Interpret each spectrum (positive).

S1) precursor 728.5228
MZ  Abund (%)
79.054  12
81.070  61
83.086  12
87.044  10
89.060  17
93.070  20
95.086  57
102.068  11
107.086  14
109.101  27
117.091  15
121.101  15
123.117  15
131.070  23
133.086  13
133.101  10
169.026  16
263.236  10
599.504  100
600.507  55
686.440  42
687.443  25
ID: Ion formula probably C40H75NO8P+. Confidence 0.79. Retention time: 5.9 min.
Annotated peaks: 599.504 = C39H67O4+ | 263.236 = C18H31O+ | 169.026 = C4H10O5P+ | 133.101 = C10H13+ | 131.070 = C6H11O3+ | 123.117 = C9H15+ | 121.101 = C9H13+ | 117.091 = C6H13O2+ | 109.101 = C8H13+ | 107.086 = C8H11+ | 95.086 = C7H11+ | 93.070 = C7H9+ | 87.044 = C4H7O2+ | 83.086 = C6H11+ | 81.070 = C6H9+ | 79.054 = C6H7+

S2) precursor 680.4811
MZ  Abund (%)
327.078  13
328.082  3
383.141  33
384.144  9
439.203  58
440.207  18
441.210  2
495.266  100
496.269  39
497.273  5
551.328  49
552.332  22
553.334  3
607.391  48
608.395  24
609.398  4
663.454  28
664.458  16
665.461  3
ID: Likely Tris(2,4-di-tert-butylphenyl)phosphate, CC(C)(C)c1ccc(OP(=O)(Oc2ccc(C(C)(C)C)cc2C(C)(C)C)Oc2ccc(C(C)(C)C)cc2C(C)(C)C)c(C(C)(C)C)c1 (C42H63O4P, [M+NH4]+). Confidence 0.86. Retention time: 5.9 min.
Structure candidates for C42H63O4P [M+NH4]+, most likely first: Tris(2,4-di-tert-butylphenyl)phosphate, CC(C)(C)c1ccc(OP(=O)(Oc2ccc(C(C)(C)C)cc2C(C)(C)C)Oc2ccc(C(C)(C)C)cc2C(C)(C)C)c(C(C)(C)C)c1 (0.86) | something else (0.14)
Annotated peaks: 663.454 = C42H64O4P+ loss of NH3 | 607.391 = C38H56O4P+ loss of C4H11N | 551.328 = C34H48O4P+ | 495.266 = C30H40O4P+ | 439.203 = C26H32O4P+ | 383.141 = C22H24O4P+ | 327.078 = C18H16O4P+

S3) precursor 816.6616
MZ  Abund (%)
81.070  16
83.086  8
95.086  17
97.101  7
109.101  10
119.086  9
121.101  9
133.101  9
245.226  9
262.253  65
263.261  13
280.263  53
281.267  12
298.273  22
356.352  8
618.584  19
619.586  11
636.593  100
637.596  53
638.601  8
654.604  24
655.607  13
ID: C46H90NO10+; most likely C46H89NO10 as [M+H]+. No structure assigned. Confidence 0.85. Retention time: 6.0 min.
Annotated peaks: 654.604 = C40H80NO5+ | 636.593 = C40H78NO4+ | 618.584 = C40H76NO3+ | 356.352 = C22H46NO2+ | 298.273 = C18H36NO2+ | 280.263 = C18H34NO+ | 262.253 = C18H32N+ | 245.226 = C18H29+ | 133.101 = C10H13+ | 121.101 = C9H13+ | 119.086 = C9H11+ | 109.101 = C8H13+ | 97.101 = C7H13+ | 95.086 = C7H11+ | 83.086 = C6H11+ | 81.070 = C6H9+

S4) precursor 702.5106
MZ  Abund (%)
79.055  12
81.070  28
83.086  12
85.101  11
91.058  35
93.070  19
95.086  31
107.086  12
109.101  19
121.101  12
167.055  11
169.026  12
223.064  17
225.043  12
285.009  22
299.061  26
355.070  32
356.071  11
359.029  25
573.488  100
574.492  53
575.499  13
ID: C38H73NO8P+; most likely C38H69O8P as [M+NH4]+. No structure assigned. Confidence 0.92. Retention time: 6.0 min.
Structure candidates for C38H69O8P [M+NH4]+, most likely first: CCC=CCC=CCC=CCCCCCCCC(=O)OC(COC(=O)CCCCCCCCCCCCCCC)COP(=O)(O)OC (0.23) | CCCC=CCCCCCCCC(=O)OCC(COP(=O)(O)OC)OC(=O)CCCCCCCCCC=CCC=CCCCCCC (0.04) | CCCCC=CCCCCCCCC(=O)OCC(COP(=O)(O)OC)OC(=O)CCCCCCCCCC=CCC=CCCCCC (0.04) | something else (0.69)
Annotated peaks: 573.488 = C37H65O4+ | 169.026 = C4H10O5P+ | 121.101 = C9H13+ | 109.101 = C8H13+ | 107.086 = C8H11+ | 95.086 = C7H11+ | 93.070 = C7H9+ | 85.101 = C6H13+ | 83.086 = C6H11+ | 81.070 = C6H9+ | 79.055 = C6H7+

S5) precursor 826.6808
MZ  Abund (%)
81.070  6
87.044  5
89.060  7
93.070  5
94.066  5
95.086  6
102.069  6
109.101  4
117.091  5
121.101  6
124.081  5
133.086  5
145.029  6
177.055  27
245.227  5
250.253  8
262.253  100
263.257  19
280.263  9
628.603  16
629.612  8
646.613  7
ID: C48H92NO9+; most likely C48H91NO9 as [M+H]+. No structure assigned. A better scan would help confirm this. Confidence 0.72. Retention time: 6.2 min.
Annotated peaks: 646.613 = C42H80NO3+ | 628.603 = C42H78NO2+ | 280.263 = C18H34NO+ | 262.253 = C18H32N+ | 250.253 = C17H32N+ | 245.227 = C18H29+ | 177.055 = C10H9O3+ | 145.029 = C9H5O2+ | 121.101 = C9H13+ | 117.091 = C6H13O2+ | 109.101 = C8H13+ | 95.086 = C7H11+ | 93.070 = C7H9+ | 87.044 = C4H7O2+ | 81.070 = C6H9+

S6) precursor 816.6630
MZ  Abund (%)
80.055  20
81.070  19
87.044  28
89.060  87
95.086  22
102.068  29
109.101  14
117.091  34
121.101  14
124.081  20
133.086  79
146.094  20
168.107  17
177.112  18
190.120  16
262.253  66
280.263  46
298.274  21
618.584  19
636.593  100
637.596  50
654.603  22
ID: Fragments with one fitting formula: 133.086 C6H13O3+, 121.101 C9H13+, 117.091 C6H13O2+, 109.101 C8H13+, 95.086 C7H11+, 89.060 C4H9O2+, 87.044 C4H7O2+, 81.070 C6H9+. Retention time: 6.2 min.

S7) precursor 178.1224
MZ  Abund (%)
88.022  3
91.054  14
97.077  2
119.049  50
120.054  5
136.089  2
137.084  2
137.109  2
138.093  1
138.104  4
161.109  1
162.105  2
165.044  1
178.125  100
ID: Tentative formulas, best first: C11H16NO+ 0.47. Mass differences fit C3H9N to 119.049. Fragments with one fitting formula: 91.054 C7H7+. Retention time: 6.4 min.

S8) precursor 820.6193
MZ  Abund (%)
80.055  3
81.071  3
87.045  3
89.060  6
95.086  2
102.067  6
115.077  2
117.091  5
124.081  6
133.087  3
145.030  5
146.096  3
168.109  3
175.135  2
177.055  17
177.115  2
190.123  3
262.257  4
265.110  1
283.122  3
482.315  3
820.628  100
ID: Fragments with one fitting formula: 95.086 C7H11+, 89.060 C4H9O2+, 87.045 C4H7O2+. Retention time: 6.5 min.

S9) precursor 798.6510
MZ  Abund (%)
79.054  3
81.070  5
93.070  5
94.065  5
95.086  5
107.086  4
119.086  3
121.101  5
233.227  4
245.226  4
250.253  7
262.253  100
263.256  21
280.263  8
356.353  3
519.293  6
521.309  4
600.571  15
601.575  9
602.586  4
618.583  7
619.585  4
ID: Tentatively the lipid HexCer 40:2;O3 (C46H87NO9, [M+H]+). Confidence 0.51. Retention time: 6.5 min.
Annotated peaks: 618.583 = C40H76NO3+ | 601.575 = C37H77O5+ | 600.571 = C40H74NO2+ | 280.263 = C18H34NO+ | 262.253 = C18H32N+ | 250.253 = C17H32N+ | 121.101 = C9H13+ | 95.086 = C7H11+ | 94.065 = C6H8N+ | 93.070 = C7H9+ | 81.070 = C6H9+

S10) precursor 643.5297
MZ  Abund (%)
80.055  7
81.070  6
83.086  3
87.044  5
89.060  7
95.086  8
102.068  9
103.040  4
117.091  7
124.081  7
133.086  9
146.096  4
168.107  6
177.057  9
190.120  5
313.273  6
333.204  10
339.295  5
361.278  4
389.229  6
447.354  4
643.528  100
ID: Fragments with one fitting formula: 133.086 C6H13O3+, 117.091 C6H13O2+, 95.086 C7H11+, 89.060 C4H9O2+, 87.044 C4H7O2+, 81.070 C6H9+. Retention time: 6.5 min.

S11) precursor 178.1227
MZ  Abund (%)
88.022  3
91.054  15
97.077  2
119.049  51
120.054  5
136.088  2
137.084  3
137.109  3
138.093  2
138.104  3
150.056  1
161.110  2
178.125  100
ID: Tentative formulas, best first: C11H16NO+ 0.69. If right, neutral C11H15NO, [M+H]+. Under C11H16NO+: fragments: 119.049 C8H7O+, 91.054 C7H7+. Mass differences fit C3H9N to 119.049. Retention time: 6.5 min.

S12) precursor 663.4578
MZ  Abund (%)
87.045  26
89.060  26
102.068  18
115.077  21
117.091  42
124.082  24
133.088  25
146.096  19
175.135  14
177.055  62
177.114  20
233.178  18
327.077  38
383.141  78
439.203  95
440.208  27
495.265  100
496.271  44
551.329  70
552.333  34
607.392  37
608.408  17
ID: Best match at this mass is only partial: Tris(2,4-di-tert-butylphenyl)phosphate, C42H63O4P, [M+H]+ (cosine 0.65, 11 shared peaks). Fragments with one fitting formula: 146.096 C10H12N+, 117.091 C6H13O2+, 89.060 C4H9O2+, 87.045 C4H7O2+. Retention time: 6.5 min.

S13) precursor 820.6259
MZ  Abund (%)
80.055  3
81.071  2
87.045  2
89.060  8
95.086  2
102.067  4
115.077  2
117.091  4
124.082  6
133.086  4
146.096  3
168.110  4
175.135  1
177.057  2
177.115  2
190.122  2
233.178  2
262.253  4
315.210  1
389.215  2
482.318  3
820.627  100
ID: Fragments with one fitting formula: 146.096 C10H12N+, 133.086 C6H13O3+, 117.091 C6H13O2+, 89.060 C4H9O2+. Retention time: 6.6 min.

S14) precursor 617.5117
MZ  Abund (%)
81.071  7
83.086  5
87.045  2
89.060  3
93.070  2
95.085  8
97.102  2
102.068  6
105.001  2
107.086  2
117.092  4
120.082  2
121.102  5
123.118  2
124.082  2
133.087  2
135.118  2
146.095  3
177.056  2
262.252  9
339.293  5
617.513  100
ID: Fragments with one fitting formula: 107.086 C8H11+, 97.102 C7H13+, 95.085 C7H11+, 93.070 C7H9+, 89.060 C4H9O2+, 87.045 C4H7O2+. Retention time: 6.6 min.

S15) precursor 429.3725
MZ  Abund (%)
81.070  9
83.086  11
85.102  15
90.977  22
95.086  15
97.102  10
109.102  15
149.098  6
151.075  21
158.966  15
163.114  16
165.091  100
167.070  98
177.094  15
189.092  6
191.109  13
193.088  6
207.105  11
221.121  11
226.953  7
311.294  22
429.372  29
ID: Ion formula probably C29H49O2+. Retention time: 6.6 min.

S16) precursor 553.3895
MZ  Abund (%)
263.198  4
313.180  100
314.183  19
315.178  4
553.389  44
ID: C30H58NaO5S+; most likely C30H58O5S as [M+Na]+. No structure assigned. Confidence 0.71. Retention time: 6.6 min.
Structure candidates for C30H58O5S [M+Na]+, most likely first: Didodecyl 3,3'-sulphinylbispropionate, CCCCCCCCCCCCOC(=O)CC[S+]([O-])CCC(=O)OCCCCCCCCCCCC (0.37) | something else (0.63)
Annotated peaks: 553.389 = C30H58NaO5S+ (precursor) | 313.180 = C15H30NaO3S+ | 263.198 = C15H28NaO2+

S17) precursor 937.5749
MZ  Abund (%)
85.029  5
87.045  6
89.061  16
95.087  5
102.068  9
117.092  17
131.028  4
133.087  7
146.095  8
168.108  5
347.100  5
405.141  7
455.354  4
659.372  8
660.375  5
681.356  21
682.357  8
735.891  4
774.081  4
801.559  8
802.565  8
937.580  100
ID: Likely the lipid PI 40:4 (C49H87O13P, [M+Na]+). A better scan would help confirm this. Confidence 0.75. Retention time: 6.7 min.
Annotated peaks: 937.580 = C49H87NaO13P+ (precursor) | 801.559 = C42H83NaO10P+ | 681.356 = C30H59NaO13P+ | 659.372 = C28H61NaO13P+ | 455.354 = C30H47O3+ | 117.092 = C6H13O2+ | 87.045 = C4H7O2+ | 85.029 = C4H5O2+

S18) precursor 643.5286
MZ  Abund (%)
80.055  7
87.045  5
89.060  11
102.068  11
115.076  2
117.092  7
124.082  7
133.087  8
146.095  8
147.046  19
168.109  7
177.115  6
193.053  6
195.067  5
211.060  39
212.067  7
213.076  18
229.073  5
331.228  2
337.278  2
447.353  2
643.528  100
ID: Fragments with one fitting formula: 133.087 C6H13O3+, 115.076 C6H11O2+, 89.060 C4H9O2+. Retention time: 6.7 min.

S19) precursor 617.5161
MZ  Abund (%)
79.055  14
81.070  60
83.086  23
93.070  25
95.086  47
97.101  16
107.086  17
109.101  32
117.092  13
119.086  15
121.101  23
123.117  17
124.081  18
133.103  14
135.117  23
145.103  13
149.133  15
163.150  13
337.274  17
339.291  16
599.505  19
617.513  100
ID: Ion formula probably C39H69O5+. Confidence 0.70. Retention time: 6.7 min.
Annotated peaks: 617.513 = C39H69O5+ (precursor) | 599.505 = C39H67O4+ loss of H2O | 339.291 = C21H39O3+ | 337.274 = C21H37O3+ | 149.133 = C11H17+ | 135.117 = C10H15+ | 123.117 = C9H15+ | 121.101 = C9H13+ | 119.086 = C9H11+ | 109.101 = C8H13+ | 107.086 = C8H11+ | 97.101 = C7H13+ | 95.086 = C7H11+ | 93.070 = C7H9+ | 83.086 = C6H11+ | 81.070 = C6H9+ | 79.055 = C6H7+

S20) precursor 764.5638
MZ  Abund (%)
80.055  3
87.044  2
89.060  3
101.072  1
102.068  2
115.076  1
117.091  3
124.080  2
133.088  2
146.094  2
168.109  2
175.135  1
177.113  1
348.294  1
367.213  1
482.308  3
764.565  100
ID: Tentatively the lipid HexCer 36:2;O3 (C42H79NO9, [M+Na]+). A better scan would help confirm this. Confidence 0.69. Retention time: 6.9 min.
Annotated peaks: 764.565 = C42H79NNaO9+ (precursor) | 482.308 = C24H45NNaO7+ | 367.213 = C20H31O6+ | 175.135 = C12H17N+• | 146.094 = C8H13NNa+ | 117.091 = C6H13O2+ | 87.044 = C4H7O2+

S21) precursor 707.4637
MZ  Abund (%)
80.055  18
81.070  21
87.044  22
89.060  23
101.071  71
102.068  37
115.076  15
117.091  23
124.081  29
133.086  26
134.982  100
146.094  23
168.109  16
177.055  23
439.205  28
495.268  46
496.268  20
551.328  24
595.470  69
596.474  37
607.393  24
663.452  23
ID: Ion formula probably C38H69NaO8P+. Another ion of the same compound would help confirm this. Retention time: 6.9 min.

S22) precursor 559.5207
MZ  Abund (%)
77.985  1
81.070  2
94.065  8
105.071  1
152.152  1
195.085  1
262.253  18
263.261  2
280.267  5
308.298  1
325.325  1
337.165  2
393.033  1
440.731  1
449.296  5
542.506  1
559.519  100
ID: C34H68N2NaO2+; most likely C34H68N2O2 as [M+Na]+. No structure assigned. Another ion of the same compound would help confirm this. Confidence 0.71. Retention time: 6.9 min.
Annotated peaks: 559.519 = C34H68N2NaO2+ (precursor) | 262.253 = C18H32N+ | 94.065 = C6H8N+ | 81.070 = C6H9+

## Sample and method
Organism or sample type: Zea mays with Bacillus subtilis
MS platform: Q-Exactive
Preparation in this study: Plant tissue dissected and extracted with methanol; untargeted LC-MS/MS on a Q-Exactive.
Treatment: Bacillus subtilis inoculation
Extract: methanol
Material: corn plant tissue
Study: Corn-Bacillus Interaction V
